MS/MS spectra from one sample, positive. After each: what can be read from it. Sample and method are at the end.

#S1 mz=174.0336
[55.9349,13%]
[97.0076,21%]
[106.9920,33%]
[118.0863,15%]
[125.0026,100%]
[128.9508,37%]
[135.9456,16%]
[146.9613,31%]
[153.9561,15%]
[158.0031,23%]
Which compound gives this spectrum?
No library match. Formula: undetermined. Eluted at 0.5 min.

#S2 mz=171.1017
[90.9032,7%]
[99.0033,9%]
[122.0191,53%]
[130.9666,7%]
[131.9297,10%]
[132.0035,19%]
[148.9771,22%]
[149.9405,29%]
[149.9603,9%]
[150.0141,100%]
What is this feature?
Ion formula probably C9H15O3+. The call may need more than this one scan. Much of the strong signal is not assigned to this ion. Eluted at 1.5 min.

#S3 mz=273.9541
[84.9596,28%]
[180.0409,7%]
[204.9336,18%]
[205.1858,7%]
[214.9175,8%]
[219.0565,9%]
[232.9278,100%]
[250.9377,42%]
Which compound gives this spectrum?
Likely inorganic or metal-containing ion. Confidence 0.80. Eluted at 1.5 min.

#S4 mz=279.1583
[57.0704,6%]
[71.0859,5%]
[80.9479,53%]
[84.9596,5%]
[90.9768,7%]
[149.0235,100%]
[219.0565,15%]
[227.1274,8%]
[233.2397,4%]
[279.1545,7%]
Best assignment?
Tentatively Dibutyl phthalate, CCCCOC(=O)c1ccccc1C(=O)OCCCC or a related isomer (C16H22O4, [M+H]+). A better scan would help confirm this. Confidence 0.62. Eluted at 3.1 min.
Candidates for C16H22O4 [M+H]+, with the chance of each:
  0.62 Dibutyl phthalate, CCCCOC(=O)c1ccccc1C(=O)OCCCC
  0.06 Diisobutyl phthalate, CC(C)COC(=O)c1ccccc1C(=O)OCC(C)C
  0.32 other
Peaks:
  m/z 57.0704 C4H9+
  m/z 71.0859 C5H11+
  m/z 149.0235 C8H5O3+
  m/z 227.1274 C12H19O4+ loss of C4H4

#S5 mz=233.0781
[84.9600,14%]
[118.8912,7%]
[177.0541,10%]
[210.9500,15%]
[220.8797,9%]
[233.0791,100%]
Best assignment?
The ion is C11H14NaO4+. Another ion of the same compound would help confirm this. Eluted at 3.4 min.

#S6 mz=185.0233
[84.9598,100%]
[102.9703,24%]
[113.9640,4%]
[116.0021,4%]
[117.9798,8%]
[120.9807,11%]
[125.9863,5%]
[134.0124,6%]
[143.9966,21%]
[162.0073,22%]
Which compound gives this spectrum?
Reads as calcium adduct ion (CaC5H9N2O3+). Confidence 0.93. Eluted at 4.5 min.

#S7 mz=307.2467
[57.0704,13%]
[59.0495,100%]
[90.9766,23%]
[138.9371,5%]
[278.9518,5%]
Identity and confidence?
Ion formula probably C16H35O5+. Confidence 0.51. Eluted at 5.1 min.
Peaks:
  m/z 57.0704 C4H9+
  m/z 59.0495 C3H7O+

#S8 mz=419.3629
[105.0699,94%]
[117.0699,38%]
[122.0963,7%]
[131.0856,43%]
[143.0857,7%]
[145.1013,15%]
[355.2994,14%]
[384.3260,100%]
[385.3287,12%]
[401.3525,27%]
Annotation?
Likely formula C26H46N2O2 ([M+H]+, ion C26H47N2O2+). Confidence 0.85. Eluted at 5.5 min.
Peaks:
  m/z 105.0699 C8H9+
  m/z 117.0699 C9H9+
  m/z 122.0963 C8H12N+
  m/z 131.0856 C10H11+
  m/z 143.0857 C11H11+
  m/z 145.1013 C11H13+
  m/z 355.2994 C25H39O+ loss of CH8N2O
  m/z 384.3260 C26H42NO+ loss of H2O + NH3
  m/z 401.3525 C26H45N2O+ loss of H2O

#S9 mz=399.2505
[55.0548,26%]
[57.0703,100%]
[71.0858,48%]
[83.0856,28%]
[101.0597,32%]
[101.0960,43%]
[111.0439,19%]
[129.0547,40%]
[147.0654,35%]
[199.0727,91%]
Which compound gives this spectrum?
Tentatively Tri(butoxyethyl)phosphate, CCCCOCCOP(=O)(OCCOCCCC)OCCOCCCC (C18H39O7P, [M+H]+). Confidence 0.63. Eluted at 6.4 min.
Candidates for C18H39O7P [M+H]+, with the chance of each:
  0.63 Tri(butoxyethyl)phosphate, CCCCOCCOP(=O)(OCCOCCCC)OCCOCCCC
  0.37 other
Peaks:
  m/z 55.0548 C4H7+
  m/z 57.0703 C4H9+
  m/z 71.0858 C5H11+
  m/z 83.0856 C6H11+
  m/z 101.0597 C5H9O2+
  m/z 101.0960 C6H13O+
  m/z 111.0439 C6H7O2+
  m/z 129.0547 C6H9O3+
  m/z 147.0654 C6H11O4+
  m/z 199.0727 C6H16O5P+

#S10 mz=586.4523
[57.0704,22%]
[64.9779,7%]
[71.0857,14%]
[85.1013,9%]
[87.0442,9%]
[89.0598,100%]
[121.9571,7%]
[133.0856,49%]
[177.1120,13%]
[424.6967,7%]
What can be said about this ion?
Tentatively CCCCCCCCCCCOCCOCCOCCOCCOCCOCCOCCOCCOCCO or a related isomer (C29H60O10, [M+NH4]+). Likely class: Organooxygen compounds. Confidence 0.51. Eluted at 6.6 min.
Candidates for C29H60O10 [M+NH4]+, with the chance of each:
  0.51 CCCCCCCCCCCOCCOCCOCCOCCOCCOCCOCCOCCOCCO
  0.49 other
Peaks:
  m/z 57.0704 C4H9+
  m/z 71.0857 C5H11+
  m/z 85.1013 C6H13+
  m/z 87.0442 C4H7O2+
  m/z 89.0598 C4H9O2+
  m/z 133.0856 C6H13O3+
  m/z 177.1120 C8H17O4+

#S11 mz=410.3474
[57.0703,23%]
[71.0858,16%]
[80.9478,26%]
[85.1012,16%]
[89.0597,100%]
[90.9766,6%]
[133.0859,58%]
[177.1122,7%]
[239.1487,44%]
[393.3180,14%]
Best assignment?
Tentatively 2-[2-[2-[2-(2-undecoxyethoxy)ethoxy]ethoxy]ethoxy]ethanol, CCCCCCCCCCCOCCOCCOCCOCCOCCO or a related isomer (C21H44O6, [M+NH4]+). Confidence 0.63. Eluted at 6.6 min.
Candidates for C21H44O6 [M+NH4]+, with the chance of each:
  0.63 2-[2-[2-[2-(2-undecoxyethoxy)ethoxy]ethoxy]ethoxy]ethanol, CCCCCCCCCCCOCCOCCOCCOCCOCCO
  0.05 CC(C)CCCCCCCCOCCOCCOCCOCCOCCO
  0.32 other
Peaks:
  m/z 57.0703 C4H9+
  m/z 71.0858 C5H11+
  m/z 85.1012 C6H13+
  m/z 239.1487 C10H23O6+

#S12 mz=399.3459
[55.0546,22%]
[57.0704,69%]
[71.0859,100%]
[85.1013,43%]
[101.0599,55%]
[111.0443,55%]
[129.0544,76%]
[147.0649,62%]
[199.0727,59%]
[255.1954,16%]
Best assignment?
Likely formula C24H46O4 ([M+H]+, ion C24H47O4+). Confidence 0.97. Eluted at 7.0 min.
Candidates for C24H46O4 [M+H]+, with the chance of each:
  0.16 bis(7-methyloctyl) hexanedioate, CC(C)CCCCCCOC(=O)CCCCC(=O)OCCCCCCC(C)C
  0.03 dinonyl hexanedioate, CCCCCCCCCOC(=O)CCCCC(=O)OCCCCCCCCC
  0.81 other
Peaks:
  m/z 55.0546 C4H7+
  m/z 57.0704 C4H9+
  m/z 71.0859 C5H11+
  m/z 85.1013 C6H13+
  m/z 101.0599 C5H9O2+
  m/z 111.0443 C6H7O2+
  m/z 129.0544 C6H9O3+
  m/z 147.0649 C6H11O4+
  m/z 255.1954 C15H27O3+

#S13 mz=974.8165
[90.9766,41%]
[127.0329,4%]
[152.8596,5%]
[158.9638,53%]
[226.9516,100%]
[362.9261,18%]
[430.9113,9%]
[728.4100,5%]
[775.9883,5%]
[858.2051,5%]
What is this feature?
Reads as salt cluster ion (C14H10O24F6Na13+). Confidence 0.88. Eluted at 8.0 min.

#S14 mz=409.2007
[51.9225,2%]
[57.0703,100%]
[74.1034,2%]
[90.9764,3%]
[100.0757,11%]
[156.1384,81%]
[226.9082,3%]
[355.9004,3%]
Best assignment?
Likely formula C18H36N2O2S3 ([M+H]+, ion C18H37N2O2S3+). Confidence 0.84. Eluted at 8.0 min.
Candidates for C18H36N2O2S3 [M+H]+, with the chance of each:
  0.62 S-(dibutylcarbamoyldisulfanyl) N,N-dibutylcarbamothioate, CCCCN(CCCC)C(=O)SSSC(=O)N(CCCC)CCCC
  0.38 other
Peaks:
  m/z 57.0703 C4H9+
  m/z 100.0757 C5H10NO+
  m/z 156.1384 C9H18NO+

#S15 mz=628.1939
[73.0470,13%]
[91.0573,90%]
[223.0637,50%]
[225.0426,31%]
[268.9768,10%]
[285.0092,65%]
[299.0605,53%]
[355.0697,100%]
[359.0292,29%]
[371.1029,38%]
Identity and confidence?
Likely siloxane background ion. Confidence 0.95. Eluted at 8.7 min.

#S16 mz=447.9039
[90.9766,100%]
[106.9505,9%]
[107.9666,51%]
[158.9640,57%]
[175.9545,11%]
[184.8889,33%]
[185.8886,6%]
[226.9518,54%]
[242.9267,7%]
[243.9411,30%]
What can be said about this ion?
Likely inorganic or metal-containing ion. Confidence 0.80. Eluted at 8.8 min.

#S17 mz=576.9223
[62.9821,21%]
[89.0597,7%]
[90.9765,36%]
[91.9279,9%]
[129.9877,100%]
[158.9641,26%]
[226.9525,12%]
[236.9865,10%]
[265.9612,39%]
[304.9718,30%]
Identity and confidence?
Likely inorganic or metal-containing ion. Confidence 0.80. Eluted at 9.5 min.

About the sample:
Mass spectrometer: Q Exactive
This injection: method: C18 RP UHPLC positive, Q Exactive; run type: blank
Study: Neurogerm Core buffer-stored samples.
Repository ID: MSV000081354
